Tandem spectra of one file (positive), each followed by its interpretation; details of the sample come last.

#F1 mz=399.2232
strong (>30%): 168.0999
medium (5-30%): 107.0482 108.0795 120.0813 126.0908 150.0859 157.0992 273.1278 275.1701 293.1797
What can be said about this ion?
Tentative composition C23H31N2O4+. A better scan would help confirm this. Some main peaks are unassigned, so the spectrum may be mixed. RT 6.1 min.

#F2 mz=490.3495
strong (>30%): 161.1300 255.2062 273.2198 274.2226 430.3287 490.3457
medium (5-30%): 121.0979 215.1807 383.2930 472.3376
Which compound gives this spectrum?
Precursor loses H2O to 472.3376, C2H4O2 to 430.3287. No confident formula. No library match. RT 6.2 min.

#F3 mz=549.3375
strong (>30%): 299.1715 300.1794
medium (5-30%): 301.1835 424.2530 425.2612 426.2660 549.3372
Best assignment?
Tentative composition C32H45N4O4+. A better scan would help confirm this. Estimated probability 0.57. RT 6.0 min.
Peak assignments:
549.3372 C32H45N4O4+ (precursor)
425.2612 C29H33N2O+ loss of C3H12N2O3
299.1715 C13H23N4O4+

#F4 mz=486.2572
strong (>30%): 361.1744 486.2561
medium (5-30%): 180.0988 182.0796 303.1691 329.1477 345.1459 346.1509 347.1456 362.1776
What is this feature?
C26H36N3O6+; most likely C26H35N3O6 as [M+H]+. No structure assigned. Estimated probability 0.73. RT 6.3 min.
Peak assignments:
486.2561 C26H36N3O6+ (precursor)
361.1744 C19H25N2O5+ loss of C7H11NO
347.1456 C19H23O6+ loss of C7H13N3
329.1477 C18H21N2O4+ loss of C8H15NO2
303.1691 C17H23N2O3+ loss of C9H13NO3
182.0796 C9H12NO3+
180.0988 C5H14N3O4+

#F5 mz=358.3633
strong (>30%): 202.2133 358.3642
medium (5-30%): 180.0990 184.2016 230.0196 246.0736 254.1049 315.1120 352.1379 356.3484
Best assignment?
Tentative composition C22H48NO2+. A better scan would help confirm this. Some main peaks are unassigned, so the spectrum may be mixed. RT 5.9 min.

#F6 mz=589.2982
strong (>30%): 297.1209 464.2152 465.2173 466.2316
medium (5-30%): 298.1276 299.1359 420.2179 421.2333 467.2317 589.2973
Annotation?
C33H41N4O6+; most likely C33H40N4O6 as [M+H]+. No structure assigned. Likely class: Tetrapyrroles and derivatives. Estimated probability 0.74. RT 6.2 min.
Peak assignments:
589.2973 C33H41N4O6+ (precursor)
466.2316 C26H32N3O5+ loss of C7H9NO
464.2152 C26H30N3O5+ loss of C7H11NO
298.1276 C14H20NO6+
Ranked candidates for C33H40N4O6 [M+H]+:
0.44 CCC1=C(C)C(C=c2[nH]c(=Cc3[nH]c(CC4NC(=O)C(C)=C4CC)c(C)c3CCC(=O)O)c(CCC(=O)O)c2C)=NC1=O
0.56 other

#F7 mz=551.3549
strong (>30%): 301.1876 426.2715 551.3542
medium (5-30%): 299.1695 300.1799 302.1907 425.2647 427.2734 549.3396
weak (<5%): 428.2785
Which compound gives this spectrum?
Tentative composition C32H47N4O4+. Estimated probability 0.50. RT 6.2 min.
Peak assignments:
551.3542 C32H47N4O4+ (precursor)
426.2715 C25H36N3O3+ loss of C7H11NO
425.2647 C27H37O4+ loss of C5H10N4
299.1695 C13H23N4O4+

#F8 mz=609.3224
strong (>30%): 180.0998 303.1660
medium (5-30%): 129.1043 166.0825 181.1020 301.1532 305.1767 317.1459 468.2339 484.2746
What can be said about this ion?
C33H45N4O7+; most likely C33H44N4O7 as [M+H]+. No structure assigned. A better scan would help confirm this. Estimated probability 0.70. RT 5.9 min.
Peak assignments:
484.2746 C28H38NO6+ loss of C5H7N3O
468.2339 C27H34NO6+ loss of C6H11N3O
303.1660 C12H23N4O5+
166.0825 C4H12N3O4+
Ranked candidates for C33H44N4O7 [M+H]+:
0.19 CCC1=C(C)C(Cc2[nH]c(Cc3[nH]c(CC4NC(=O)C(C)=C4CCO)c(C)c3CCC(=O)O)c(CCC(=O)O)c2C)NC1=O
0.03 CC=C1C(=O)NC(Cc2[nH]c(Cc3[nH]c(=CC4NC(=O)C(C)C4CC)c(=CO)c3CCC(=O)O)c(CCC(=O)O)c2C)C1C
0.03 CCC1C(=O)NC(Cc2[nH]c(Cc3[nH]c(C=C4NC(=O)C(C)C4CC)c(C)c3CCC(=O)O)c(CCC(=O)O)c2C)C1=CO
0.75 other

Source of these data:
Organism: Homo sapiens
Instrument: maXis
Study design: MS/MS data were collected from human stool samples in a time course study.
Method: maXis instrument, MS/MS
Material: stool
Study: Human Stool Study from Human Stool
Tags: Human, Time Course, Stool
Accession: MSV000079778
